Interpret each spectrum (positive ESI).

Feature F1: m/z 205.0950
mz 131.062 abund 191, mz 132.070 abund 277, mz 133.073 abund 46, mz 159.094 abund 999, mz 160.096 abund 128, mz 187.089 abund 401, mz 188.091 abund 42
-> The ion is C11H13N2O2+. A better scan would help confirm this. Some main peaks are unassigned, so the spectrum may be mixed. It comes off at 1.0 min.

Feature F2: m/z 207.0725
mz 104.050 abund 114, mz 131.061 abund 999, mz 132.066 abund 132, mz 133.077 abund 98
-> Likely formula C10H10N2O3 ([M+H]+, ion C10H11N2O3+). It comes off at 0.9 min.
Candidates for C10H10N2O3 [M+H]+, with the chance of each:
2-(1H-benzimidazol-2-ylmethoxy)acetic acid, O=C(O)COCc1nc2ccccc2[nH]1 (0.27)
not listed (0.73)
Peaks:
m/z 104.050 C7H6N+
m/z 133.077 C8H9N2+ loss of C2H2O3

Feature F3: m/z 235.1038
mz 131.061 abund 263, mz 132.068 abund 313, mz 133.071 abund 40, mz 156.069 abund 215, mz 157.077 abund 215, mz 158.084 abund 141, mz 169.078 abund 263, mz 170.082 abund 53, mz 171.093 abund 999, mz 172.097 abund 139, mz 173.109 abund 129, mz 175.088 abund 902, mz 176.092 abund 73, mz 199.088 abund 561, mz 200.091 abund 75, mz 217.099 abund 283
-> Tentative composition C12H15N2O3+. A better scan would help confirm this. It comes off at 0.8 min.
Peaks:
m/z 157.077 C10H9N2+ loss of C2H6O3
m/z 169.078 C11H9N2+ loss of CH6O3
m/z 171.093 C11H11N2+ loss of CH2O2 + H2O
m/z 173.109 C11H13N2+ loss of CH2O3
m/z 175.088 C10H11N2O+ loss of C2H4O2
m/z 199.088 C12H11N2O+ loss of 2 H2O
m/z 217.099 C12H13N2O2+ loss of H2O

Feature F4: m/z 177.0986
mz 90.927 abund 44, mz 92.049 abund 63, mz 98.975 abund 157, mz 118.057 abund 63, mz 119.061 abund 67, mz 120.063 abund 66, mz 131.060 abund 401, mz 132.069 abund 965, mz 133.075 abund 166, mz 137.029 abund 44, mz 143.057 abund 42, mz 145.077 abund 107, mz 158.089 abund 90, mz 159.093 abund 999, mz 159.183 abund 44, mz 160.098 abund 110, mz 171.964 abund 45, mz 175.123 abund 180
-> Likely formula C10H12N2O ([M+H]+, ion C10H13N2O+). It comes off at 0.8 min.
Candidates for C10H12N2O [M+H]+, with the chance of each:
3-(1H-benzimidazol-2-yl)propan-1-ol, OCCCc1nc2ccccc2[nH]1 (0.45)
not listed (0.55)
Peaks:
m/z 92.049 C6H6N+ loss of C4H7NO
m/z 119.061 C7H7N2+ loss of C3H6O
m/z 133.075 C8H9N2+ loss of C2H4O
m/z 159.093 C10H11N2+ loss of H2O

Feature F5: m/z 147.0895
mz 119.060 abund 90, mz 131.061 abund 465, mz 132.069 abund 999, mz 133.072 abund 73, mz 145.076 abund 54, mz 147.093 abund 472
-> [M+H]+ of C9H10N2; best candidate, uncertain: 2-Ethylbenzimidazole, CCc1nc2ccccc2[nH]1. It comes off at 0.9 min.
Candidates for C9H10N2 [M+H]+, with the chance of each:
2-Ethylbenzimidazole, CCc1nc2ccccc2[nH]1 (0.64)
not listed (0.36)
Peaks:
m/z 119.060 C7H7N2+ loss of C2H4
m/z 147.093 C9H11N2+ (precursor)

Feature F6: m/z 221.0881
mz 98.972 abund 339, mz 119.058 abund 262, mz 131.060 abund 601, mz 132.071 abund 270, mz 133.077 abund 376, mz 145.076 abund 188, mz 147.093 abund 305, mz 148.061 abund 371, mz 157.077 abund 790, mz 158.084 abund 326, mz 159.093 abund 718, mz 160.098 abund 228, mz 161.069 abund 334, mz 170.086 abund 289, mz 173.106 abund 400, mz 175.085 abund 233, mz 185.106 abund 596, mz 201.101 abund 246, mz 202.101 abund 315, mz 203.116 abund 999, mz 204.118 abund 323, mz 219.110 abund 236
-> Mass differences fit CH2O2 to 175.085, C2H4O2 to 161.069. It comes off at 0.6 min.

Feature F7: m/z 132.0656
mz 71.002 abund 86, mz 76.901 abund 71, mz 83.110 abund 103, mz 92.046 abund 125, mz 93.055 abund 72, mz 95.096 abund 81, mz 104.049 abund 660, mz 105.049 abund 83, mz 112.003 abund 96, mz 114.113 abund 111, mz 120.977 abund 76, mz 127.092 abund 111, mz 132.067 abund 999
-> Candidate ion formulas, none certain: C5H10NO3+ (42% of fragment height). It comes off at 0.6 min.

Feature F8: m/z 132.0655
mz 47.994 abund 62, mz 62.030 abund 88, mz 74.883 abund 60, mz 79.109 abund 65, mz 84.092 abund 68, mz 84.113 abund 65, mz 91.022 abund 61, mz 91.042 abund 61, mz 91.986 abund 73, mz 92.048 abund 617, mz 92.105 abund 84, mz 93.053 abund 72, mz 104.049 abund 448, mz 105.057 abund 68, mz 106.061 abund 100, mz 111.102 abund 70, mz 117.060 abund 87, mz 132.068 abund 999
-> Candidate ion formulas, none certain: C5H10NO3+ (37% of fragment height). It comes off at 0.7 min.

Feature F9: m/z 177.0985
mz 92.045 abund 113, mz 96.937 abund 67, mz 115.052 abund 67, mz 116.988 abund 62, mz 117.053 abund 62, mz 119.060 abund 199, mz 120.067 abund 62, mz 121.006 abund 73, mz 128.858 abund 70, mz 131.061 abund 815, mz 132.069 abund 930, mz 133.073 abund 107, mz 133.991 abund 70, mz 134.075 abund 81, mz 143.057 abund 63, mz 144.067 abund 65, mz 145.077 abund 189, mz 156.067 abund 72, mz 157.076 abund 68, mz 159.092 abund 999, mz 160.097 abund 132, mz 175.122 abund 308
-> Likely formula C10H12N2O ([M+H]+, ion C10H13N2O+). It comes off at 0.9 min.
Candidates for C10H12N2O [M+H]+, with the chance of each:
3-(1H-benzimidazol-2-yl)propan-1-ol, OCCCc1nc2ccccc2[nH]1 (0.45)
not listed (0.55)
Peaks:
m/z 119.060 C7H7N2+ loss of C3H6O
m/z 159.092 C10H11N2+ loss of H2O

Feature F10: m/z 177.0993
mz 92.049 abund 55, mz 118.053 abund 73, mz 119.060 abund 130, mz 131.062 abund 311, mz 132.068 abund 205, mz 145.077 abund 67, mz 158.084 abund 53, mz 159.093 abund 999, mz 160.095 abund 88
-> Likely formula C10H12N2O ([M+H]+, ion C10H13N2O+). It comes off at 0.6 min.
Candidates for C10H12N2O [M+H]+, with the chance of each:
3-(1H-benzimidazol-2-yl)propan-1-ol, OCCCc1nc2ccccc2[nH]1 (0.45)
not listed (0.55)
Peaks:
m/z 92.049 C6H6N+ loss of C4H7NO
m/z 119.060 C7H7N2+ loss of C3H6O
m/z 159.093 C10H11N2+ loss of H2O

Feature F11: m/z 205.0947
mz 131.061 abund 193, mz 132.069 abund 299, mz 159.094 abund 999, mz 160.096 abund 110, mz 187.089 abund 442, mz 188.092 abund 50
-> Likely formula C11H12N2O2 ([M+H]+, ion C11H13N2O2+). Some main peaks are unassigned, so the spectrum may be mixed. It comes off at 0.9 min.

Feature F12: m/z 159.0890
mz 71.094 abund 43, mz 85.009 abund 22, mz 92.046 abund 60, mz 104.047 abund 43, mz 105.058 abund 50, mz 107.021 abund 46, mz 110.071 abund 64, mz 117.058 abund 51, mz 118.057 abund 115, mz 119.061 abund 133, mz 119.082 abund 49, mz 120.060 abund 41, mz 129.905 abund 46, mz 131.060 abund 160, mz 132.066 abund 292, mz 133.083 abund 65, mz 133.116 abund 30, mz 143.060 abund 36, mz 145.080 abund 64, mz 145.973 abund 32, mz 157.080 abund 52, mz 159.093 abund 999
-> Tentative composition C10H11N2+. This ion alone may not settle the call. It comes off at 0.6 min.

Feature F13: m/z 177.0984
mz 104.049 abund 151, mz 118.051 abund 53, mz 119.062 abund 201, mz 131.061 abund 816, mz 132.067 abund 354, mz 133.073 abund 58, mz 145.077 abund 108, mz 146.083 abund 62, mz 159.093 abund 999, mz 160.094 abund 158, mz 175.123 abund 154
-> Likely formula C10H12N2O ([M+H]+, ion C10H13N2O+). It comes off at 0.7 min.
Candidates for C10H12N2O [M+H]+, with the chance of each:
3-(1H-benzimidazol-2-yl)propan-1-ol, OCCCc1nc2ccccc2[nH]1 (0.45)
not listed (0.55)
Peaks:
m/z 104.049 C7H6N+ loss of C3H7NO
m/z 119.062 C7H7N2+ loss of C3H6O
m/z 159.093 C10H11N2+ loss of H2O

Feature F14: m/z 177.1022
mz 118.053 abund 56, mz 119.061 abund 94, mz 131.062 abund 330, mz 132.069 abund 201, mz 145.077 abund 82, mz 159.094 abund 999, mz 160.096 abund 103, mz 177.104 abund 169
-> Tentative composition C10H13N2O+. A better scan would help confirm this. It comes off at 0.6 min.

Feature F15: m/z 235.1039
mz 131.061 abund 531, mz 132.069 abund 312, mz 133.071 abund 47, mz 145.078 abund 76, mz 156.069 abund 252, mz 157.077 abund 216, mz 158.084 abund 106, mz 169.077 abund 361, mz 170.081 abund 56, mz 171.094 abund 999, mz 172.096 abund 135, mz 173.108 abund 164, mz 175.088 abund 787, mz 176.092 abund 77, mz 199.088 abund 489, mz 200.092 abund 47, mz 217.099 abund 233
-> Tentative composition C12H15N2O3+. A better scan would help confirm this. It comes off at 0.8 min.
Peaks:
m/z 157.077 C10H9N2+ loss of C2H6O3
m/z 169.077 C11H9N2+ loss of CH6O3
m/z 171.094 C11H11N2+ loss of CH2O2 + H2O
m/z 173.108 C11H13N2+ loss of CH2O3
m/z 175.088 C10H11N2O+ loss of C2H4O2
m/z 199.088 C12H11N2O+ loss of 2 H2O
m/z 217.099 C12H13N2O2+ loss of H2O

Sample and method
Mass spectrometer: impact
Method: injection 5 uL
Material: sea spray aerosol
Extract: aerosol headspace collection
Title: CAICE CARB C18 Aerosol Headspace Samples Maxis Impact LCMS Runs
